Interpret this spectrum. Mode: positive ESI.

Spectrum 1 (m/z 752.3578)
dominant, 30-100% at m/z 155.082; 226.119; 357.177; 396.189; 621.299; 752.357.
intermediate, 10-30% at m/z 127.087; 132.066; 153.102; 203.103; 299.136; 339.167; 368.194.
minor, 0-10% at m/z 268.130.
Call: Small ions: 153.102 C8H13N2O+, 132.066 C5H10NO3+. Formula: undetermined. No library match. Retention time: 1.9 min.

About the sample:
Organism: Burkholderia
Mass spectrometer: Orbitrap ID-X
Extract: XAD resin
Method: Orbitrap ID-X LC-MS/MS
Medium: 2S4G
Data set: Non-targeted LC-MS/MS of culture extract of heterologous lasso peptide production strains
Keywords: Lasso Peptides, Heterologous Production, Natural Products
